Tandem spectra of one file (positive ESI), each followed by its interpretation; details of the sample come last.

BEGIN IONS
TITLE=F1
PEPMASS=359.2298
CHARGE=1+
56.050 5 C3H6N+
69.070 3
70.065 43 C4H8N+
72.081 11 C4H10N+
84.044 3
84.081 4
86.096 96 C5H12N+
87.055 5 C3H7N2O+
87.100 4
88.039 3
98.024 2
104.053 17
110.071 2
116.070 5 C5H10NO2+
120.081 6
129.102 3
132.102 11 C6H14NO2+
141.102 13 C7H13N2O+
143.118 5 C7H15N2O+
155.118 23 C8H15N2O+
156.121 2
166.086 3
171.113 3
181.097 3
183.113 20 C9H15N2O2+ loss of C7H16N2O3
189.123 5 C8H17N2O3+ loss of C8H14N2O2
200.139 100 C9H18N3O2+ loss of C7H13NO3
201.106 5
201.142 12
217.134 3
228.134 22 C10H18N3O3+ loss of C6H13NO2
229.103 3
229.155 43 C11H21N2O3+ loss of C5H10N2O2
255.170 3
263.138 3
325.174 3
END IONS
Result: Tentatively Asn-Leu-Ile, CCC(C)C(NC(=O)C(CC(C)C)NC(=O)C(N)CC(N)=O)C(=O)O or a related isomer (C16H30N4O5, [M+H]+). Confidence 0.52. Observed at 124 s.

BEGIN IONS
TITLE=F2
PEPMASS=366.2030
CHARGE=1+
56.050 4 C3H6N+
60.045 3
70.065 29 C4H8N+
72.081 25 C4H10N+
74.060 6 C3H8NO+
84.045 10 C4H6NO+
84.081 9 C5H10N+
86.097 44 C5H12N+
101.071 14 C4H9N2O+
102.055 4
110.071 8 C5H8N3+
116.071 6 C5H10NO2+
120.081 19
128.107 5 C7H14NO+
129.102 9 C6H13N2O+
130.050 2
130.086 2
132.102 8 C6H14NO2+
136.076 100 C8H10NO+
137.079 8
149.060 8 C9H9O2+
156.077 3
166.086 4 C9H12NO2+
173.128 84 C8H17N2O2+ loss of C10H11NO3
174.132 8
201.123 24 C9H17N2O3+ loss of C9H11NO2
202.126 3
207.113 57 C11H15N2O2+ loss of C7H13NO3
208.117 7
221.129 5 C12H17N2O2+ loss of C6H11NO3
235.107 14 C12H15N2O3+ loss of C6H13NO2
249.160 2
295.165 4
END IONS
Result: Tentatively Thr-Val-Phe, CC(C)C(NC(=O)C(N)C(C)O)C(=O)NC(Cc1ccccc1)C(=O)O or a related isomer (C18H27N3O5, [M+H]+). Confidence 0.58. Observed at 122 s.
Structure candidates for C18H27N3O5 [M+H]+, most likely first: Thr-Val-Phe, CC(C)C(NC(=O)C(N)C(C)O)C(=O)NC(Cc1ccccc1)C(=O)O: 58%; Val-Thr-Phe, CC(C)C(N)C(=O)NC(C(=O)NC(Cc1ccccc1)C(=O)O)C(C)O: 3%; none of these: 39%

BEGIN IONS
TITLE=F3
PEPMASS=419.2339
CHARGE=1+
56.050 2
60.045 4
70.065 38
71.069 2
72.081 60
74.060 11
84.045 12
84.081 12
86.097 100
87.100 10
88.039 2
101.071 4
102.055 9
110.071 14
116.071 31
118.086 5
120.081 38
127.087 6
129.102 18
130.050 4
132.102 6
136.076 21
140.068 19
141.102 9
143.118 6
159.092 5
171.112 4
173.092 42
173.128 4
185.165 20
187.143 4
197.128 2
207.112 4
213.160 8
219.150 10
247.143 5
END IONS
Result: By mass alone: 159.092 C10H11N2+, 118.086 C5H12NO2+, 116.071 C5H10NO2+, 102.055 C4H8NO2+, 86.097 C5H12N+, 84.081 C5H10N+, 84.045 C4H6NO+, 74.060 C3H8NO+, 72.081 C4H10N+, 70.065 C4H8N+. Commonly read as 86.097 (leucine or isoleucine immonium), 70.065 (proline immonium), though other structures fit. Observed at 126 s.

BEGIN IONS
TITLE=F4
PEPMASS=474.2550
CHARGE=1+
70.065 29 C4H8N+
72.081 35 C4H10N+
74.060 8 C3H8NO+
84.044 9 C4H6NO+
84.081 6 C5H10N+
86.096 100 C5H12N+
87.100 4
88.039 5 C3H6NO2+
101.071 6 C4H9N2O+
102.055 9 C4H8NO2+
110.071 7 C5H8N3+
116.071 6 C5H10NO2+
120.081 6
129.102 8 C6H13N2O+
130.050 3
132.102 8 C6H14NO2+
136.076 7 C8H10NO+
141.102 4 C7H13N2O+
143.118 4
159.077 5 C6H11N2O3+
183.112 5 C9H15N2O2+
186.124 9 C8H16N3O2+
187.108 6 C8H15N2O3+
187.144 8 C9H19N2O2+
197.129 11 C10H17N2O2+
200.141 9
201.123 8 C9H17N2O3+
214.118 5 C9H16N3O3+
215.139 16 C10H19N2O3+
228.135 4 C10H18N3O3+
229.119 6 C10H17N2O4+
233.149 5 C10H21N2O4+
242.149 4
243.133 18 C11H19N2O4+
261.144 6 C11H21N2O5+
301.072 4
END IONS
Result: Ion C20H36N5O8+, likely [M+H]+ of C20H35N5O8; structure open. This scan alone may not settle the call. Confidence 0.89. Observed at 124 s.

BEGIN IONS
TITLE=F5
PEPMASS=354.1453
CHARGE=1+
70.065 45 C4H8N+
72.081 30 C4H10N+
84.081 29 C5H10N+
86.097 47 C5H12N+
104.053 13
110.071 12 C5H8N3+
116.071 10 C5H10NO2+
120.081 56
128.032 20
129.102 25 C6H13N2O+
130.065 57 C9H8N+
136.076 36 C8H10NO+
150.055 100 C8H8NO2+
151.059 9
152.071 76 C8H10NO2+
154.085 13
159.092 13 C10H11N2+ loss of C9H9NO4
159.112 9
163.086 32 C9H11N2O+ loss of C10H9NO3
177.102 22 C10H13N2O+ loss of C9H7NO3
181.097 12 C9H13N2O2+ loss of C10H7NO2
205.097 10 C11H13N2O2+ loss of C8H7NO2
207.077 19 C10H11N2O3+ loss of C9H9NO
225.087 49 C10H13N2O4+ loss of C9H7N
241.116 69
249.103 18 C16H13N2O+ loss of C3H7NO3
263.117 10 C17H15N2O+ loss of C2H5NO3
267.112 17 C16H15N2O2+ loss of C3H5NO2
275.117 35 C18H15N2O+ loss of CH5NO3
281.128 62 C17H17N2O2+ loss of C2H3NO2
282.131 14
292.144 28 C18H18N3O+ loss of CH2O3
293.125 23
310.153 31 C18H20N3O2+ loss of CO2
311.158 9
354.146 39 precursor
END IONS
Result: Ion C19H20N3O4+, likely [M+H]+ of C19H19N3O4; structure open. Confidence 0.83. Observed at 126 s.
Structure candidates for C19H19N3O4 [M+H]+, most likely first: Cc1ncc(CO)c(C2NC(C(=O)O)Cc3c2[nH]c2ccccc32)c1O: 46%; Cc1ncc(CO)c(C=NC(Cc2c[nH]c3ccccc23)C(=O)O)c1O: 9%; O=C(O)C1=CC(=CC=NC(Cc2c[nH]c3ccccc23)C(=O)O)CCN1: 3%; none of these: 42%

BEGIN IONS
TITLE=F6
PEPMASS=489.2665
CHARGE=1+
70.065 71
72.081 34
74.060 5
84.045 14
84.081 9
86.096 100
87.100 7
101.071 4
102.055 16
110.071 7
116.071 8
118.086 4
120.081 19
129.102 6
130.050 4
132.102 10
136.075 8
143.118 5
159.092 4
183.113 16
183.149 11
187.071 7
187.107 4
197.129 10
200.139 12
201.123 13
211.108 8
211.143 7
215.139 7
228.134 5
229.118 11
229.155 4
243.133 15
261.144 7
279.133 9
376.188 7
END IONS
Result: By mass alone: 116.071 C5H10NO2+, 102.055 C4H8NO2+, 86.096 C5H12N+, 84.081 C5H10N+, 84.045 C4H6NO+, 72.081 C4H10N+, 70.065 C4H8N+. Commonly read as 86.096 (leucine or isoleucine immonium), 70.065 (proline immonium), though other structures fit. Observed at 126 s.

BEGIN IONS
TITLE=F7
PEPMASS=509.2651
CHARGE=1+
56.050 5 C3H6N+
70.065 59 C4H8N+
72.081 85 C4H10N+
74.060 13 C3H8NO+
84.044 20 C4H6NO+
84.081 15 C5H10N+
86.096 100 C5H12N+
87.055 9 C3H7N2O+
88.039 8 C3H6NO2+
101.071 7 C4H9N2O+
102.055 13 C4H8NO2+
104.053 11 C4H10NS+
110.071 21 C5H8N3+
116.071 16 C5H10NO2+
118.086 9 C5H12NO2+
120.081 55
121.084 8
129.102 14 C6H13N2O+
130.050 9 C5H8NO3+
136.076 79 C8H10NO+
148.061 9 C5H10NO4+
173.128 5 C8H17N2O2+
183.113 8 C9H15N2O2+
187.107 7 C8H15N2O3+
201.124 13 C9H17N2O3+
207.113 7 C11H15N2O2+
215.139 10 C10H19N2O3+
217.154 18 C10H21N2O3+
229.118 8 C10H17N2O4+
233.164 11 C14H21N2O+
235.107 5 C12H15N2O3+
249.107 10 C9H17N2O6+
265.117 21 C13H17N2O4+
284.160 4 C13H22N3O4+
293.112 28
509.269 9 precursor
END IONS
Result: Ion formula probably C21H41N4O8S+. Another ion of the same compound would help confirm this. Confidence 0.60. Observed at 124 s.

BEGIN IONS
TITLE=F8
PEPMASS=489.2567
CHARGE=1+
56.050 3
70.065 49 C4H8N+
72.081 24 C4H10N+
74.060 4 C3H8NO+
84.044 8 C4H6NO+
84.081 4 C5H10N+
86.096 100 C5H12N+
87.100 5
101.071 6 C4H9N2O+
102.055 13 C4H8NO2+
104.053 5
110.071 6 C5H8N3+
116.070 7 C5H10NO2+
120.081 8
129.066 3
129.102 5 C6H13N2O+
132.102 7 C6H14NO2+
136.076 4 C8H10NO+
143.117 3
183.113 14 C9H15N2O2+
183.149 8 C10H19N2O+
187.108 4
197.128 8 C10H17N2O2+
200.139 12 C9H18N3O2+
201.123 14 C9H17N2O3+
211.108 4
211.143 7 C11H19N2O2+
215.139 6 C10H19N2O3+
228.134 5 C10H18N3O3+
229.118 11 C10H17N2O4+
229.153 5
243.133 14 C11H19N2O4+
261.144 7 C11H21N2O5+
279.133 6 C14H19N2O4+
341.217 3
376.189 5 C19H26N3O5+ loss of C2H11NO4
END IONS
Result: Ion C21H37N4O9+, likely [M+H]+ of C21H36N4O9; structure open. Confidence 0.89. Observed at 125 s.

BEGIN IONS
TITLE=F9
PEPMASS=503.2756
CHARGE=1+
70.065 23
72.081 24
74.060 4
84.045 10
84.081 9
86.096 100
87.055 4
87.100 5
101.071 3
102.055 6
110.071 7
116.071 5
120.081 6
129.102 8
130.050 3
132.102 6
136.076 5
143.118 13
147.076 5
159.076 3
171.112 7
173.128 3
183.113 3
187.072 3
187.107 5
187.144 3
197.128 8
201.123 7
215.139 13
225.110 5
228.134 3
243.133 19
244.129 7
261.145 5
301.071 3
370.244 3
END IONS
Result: By mass alone: 116.071 C5H10NO2+, 102.055 C4H8NO2+, 86.096 C5H12N+, 84.081 C5H10N+, 84.045 C4H6NO+, 72.081 C4H10N+, 70.065 C4H8N+. Commonly read as 86.096 (leucine or isoleucine immonium), 70.065 (proline immonium), though other structures fit. Candidate ion formulas, none certain: C27H39N2O7+ 0.14. Observed at 123 s.

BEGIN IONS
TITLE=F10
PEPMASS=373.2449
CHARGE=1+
69.070 3
70.065 14 C4H8N+
72.081 10 C4H10N+
83.060 7 C4H7N2+
84.044 13 C4H6NO+
84.081 6 C5H10N+
86.096 100 C5H12N+
87.100 4
101.071 4 C4H9N2O+
102.055 4
110.071 5 C5H8N3+
116.071 6 C5H10NO2+
120.081 6
129.066 20 C5H9N2O2+
129.102 4 C6H13N2O+
132.102 54 C6H14NO2+
136.075 6 C8H10NO+
143.118 4
147.113 3
157.133 5 C8H17N2O+
169.133 5 C9H17N2O+
171.113 4
189.123 3
196.144 34 C10H18N3O+ loss of C7H15NO4
197.129 38 C10H17N2O2+ loss of C7H16N2O3
198.131 3
203.139 3
214.155 15 C10H20N3O2+ loss of C7H13NO3
215.139 19 C10H19N2O3+ loss of C7H14N2O2
224.139 11 C11H18N3O2+ loss of C6H15NO3
225.124 6 C11H17N2O3+ loss of C6H16N2O2
228.048 4
242.149 7 C11H20N3O3+ loss of C6H13NO2
243.133 4
355.234 14 C17H31N4O4+ loss of H2O
356.242 3
END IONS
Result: Tentatively Gln-Leu-Ile, CCC(C)C(NC(=O)C(CC(C)C)NC(=O)C(N)CCC(N)=O)C(=O)O or a related isomer (C17H32N4O5, [M+H]+). Class: Carboxylic acids and derivatives. Confidence 0.51. Observed at 124 s.

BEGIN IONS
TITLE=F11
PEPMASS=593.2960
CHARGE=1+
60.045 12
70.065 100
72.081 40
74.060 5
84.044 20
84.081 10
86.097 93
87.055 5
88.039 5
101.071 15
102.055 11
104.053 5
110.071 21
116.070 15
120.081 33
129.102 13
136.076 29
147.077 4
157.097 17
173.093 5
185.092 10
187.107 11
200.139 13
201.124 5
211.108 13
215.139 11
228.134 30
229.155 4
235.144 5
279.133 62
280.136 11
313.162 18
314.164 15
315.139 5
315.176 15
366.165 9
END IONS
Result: By mass alone: 116.070 C5H10NO2+, 102.055 C4H8NO2+, 101.071 C4H9N2O+, 88.039 C3H6NO2+, 86.097 C5H12N+, 84.081 C5H10N+, 84.044 C4H6NO+, 74.060 C3H8NO+, 72.081 C4H10N+, 70.065 C4H8N+, 60.045 C2H6NO+. Commonly read as 86.097 (leucine or isoleucine immonium), 84.044 (glutamate or glutamine fragment), 70.065 (proline immonium), though other structures fit. Observed at 124 s.

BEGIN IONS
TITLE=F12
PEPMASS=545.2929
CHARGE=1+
70.065 47 C4H8N+
72.081 36 C4H10N+
84.044 12 C4H6NO+
84.081 5 C5H10N+
86.097 100 C5H12N+
87.056 7 C3H7N2O+
87.100 6
101.071 11 C4H9N2O+
102.055 11 C4H8NO2+
110.071 15 C5H8N3+
116.071 10 C5H10NO2+
120.081 12
127.086 6 C6H11N2O+
129.102 6 C6H13N2O+
136.076 9 C8H10NO+
143.118 6 C7H15N2O+
156.077 11 C6H10N3O2+
157.134 7 C8H17N2O+
169.097 6 C8H13N2O2+
171.113 7 C8H15N2O2+
173.128 6 C8H17N2O2+
183.113 5 C9H15N2O2+
185.128 7 C9H17N2O2+
185.165 5 C10H21N2O+
187.108 13 C8H15N2O3+
200.140 8 C9H18N3O2+
201.123 14 C9H17N2O3+
215.139 15 C10H19N2O3+
216.098 10 C8H14N3O4+
226.082 7 C9H12N3O4+
228.134 10 C10H18N3O3+
229.118 7
243.132 7
244.092 24 C9H14N3O5+
279.133 6 C14H19N2O4+
357.177 12 C15H25N4O6+ loss of C8H16N2O3
END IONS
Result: Ion C23H41N6O9+, likely [M+H]+ of C23H40N6O9; structure open. Class: Carboxylic acids and derivatives. This scan alone may not settle the call. Confidence 0.86. Observed at 126 s.

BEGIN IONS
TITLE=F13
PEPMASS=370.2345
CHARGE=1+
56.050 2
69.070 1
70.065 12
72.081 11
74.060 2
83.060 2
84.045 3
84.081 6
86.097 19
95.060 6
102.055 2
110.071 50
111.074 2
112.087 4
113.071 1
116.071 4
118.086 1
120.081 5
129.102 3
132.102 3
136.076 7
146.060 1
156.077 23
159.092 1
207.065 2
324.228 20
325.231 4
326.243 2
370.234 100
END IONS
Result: Losses from the precursor: CH2O2 to 324.228. Candidate ion formulas, none certain: C18H32N3O5+ 0.53. Top candidate: [M+H]+ of C18H31N3O5. If C18H32N3O5+: peaks explained: 324.228 C17H30N3O3+, 156.077 C6H10N3O2+, 136.076 C8H10NO+, 132.102 C6H14NO2+, 129.102 C6H13N2O+, 116.071 C5H10NO2+, 112.087 C5H10N3+, 110.071 C5H8N3+, 95.060 C5H7N2+, 86.097 C5H12N+, 84.081 C5H10N+, 84.045 C4H6NO+, 83.060 C4H7N2+, 72.081 C4H10N+, 70.065 C4H8N+. Observed at 124 s.

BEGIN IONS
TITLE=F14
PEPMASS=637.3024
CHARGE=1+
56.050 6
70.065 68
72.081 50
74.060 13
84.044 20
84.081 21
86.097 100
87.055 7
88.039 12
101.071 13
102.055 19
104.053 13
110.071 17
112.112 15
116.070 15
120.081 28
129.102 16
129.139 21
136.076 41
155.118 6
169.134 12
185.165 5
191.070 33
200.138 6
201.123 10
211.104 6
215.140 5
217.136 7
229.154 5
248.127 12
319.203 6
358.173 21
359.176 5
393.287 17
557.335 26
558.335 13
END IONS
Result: Losses from the precursor: HPO3 to 557.335. By mass alone: 129.139 C7H17N2+, 116.070 C5H10NO2+, 112.112 C7H14N+, 102.055 C4H8NO2+, 101.071 C4H9N2O+, 88.039 C3H6NO2+, 87.055 C3H7N2O+, 86.097 C5H12N+, 84.081 C5H10N+, 84.044 C4H6NO+, 74.060 C3H8NO+, 72.081 C4H10N+, 70.065 C4H8N+, 56.050 C3H6N+. Commonly read as 86.097 (leucine or isoleucine immonium), 84.081 (lysine or pipecolate immonium), 84.044 (glutamate or glutamine fragment), though other structures fit. Observed at 125 s.

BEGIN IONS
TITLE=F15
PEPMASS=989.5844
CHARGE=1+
84.081 4 C5H10N+
100.075 4
112.112 6 C7H14N+
155.118 4
421.209 3
452.253 5
466.271 12
478.268 5
495.296 100
496.300 25
END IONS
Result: Ion formula probably C56H77N8O8+. Confidence 0.69. Observed at 120 s.

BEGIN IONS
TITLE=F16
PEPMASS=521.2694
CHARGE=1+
56.050 5 C3H6N+
58.066 8 C3H8N+
70.065 61 C4H8N+
72.081 36 C4H10N+
74.060 5 C3H8NO+
84.044 27 C4H6NO+
84.081 7 C5H10N+
86.096 100 C5H12N+
87.055 6 C3H7N2O+
101.071 17 C4H9N2O+
102.055 12 C4H8NO2+
104.053 8
110.071 12 C5H8N3+
116.071 11 C5H10NO2+
120.081 89
129.066 6 C5H9N2O2+
129.102 11 C6H13N2O+
130.050 26 C5H8NO3+
136.076 20 C8H10NO+
143.118 6 C7H15N2O+
147.076 37 C5H11N2O3+
155.081 6 C7H11N2O2+
173.128 8 C8H17N2O2+
180.102 5 C10H14NO2+
181.097 5 C9H13N2O2+
197.128 7 C10H17N2O2+
201.123 7 C9H17N2O3+
229.155 19 C11H21N2O3+
235.107 18 C12H15N2O3+
242.150 11 C11H20N3O3+
243.133 9 C11H19N2O4+
245.093 5 C13H13N2O3+
260.160 12 C11H22N3O4+
262.118 6 C13H16N3O3+
263.101 12
334.138 5
END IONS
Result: Ion C24H37N6O7+, likely [M+H]+ of C24H36N6O7; structure open. This scan alone may not settle the call. Confidence 0.76. Observed at 125 s.
Structure candidates for C24H36N6O7 [M+H]+, most likely first: CCC(C)C(NC(=O)CNC(=O)C(Cc1ccccc1)NC(=O)C(C)N)C(=O)NC(CC(N)=O)C(=O)O: 32%; none of these: 68%

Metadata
Source: Mus musculus
Acquired on: Q Exactive
Strain: C57BL/6N
Method: C18 UHPLC, Q Exactive, positive mode
Material: feces
Study: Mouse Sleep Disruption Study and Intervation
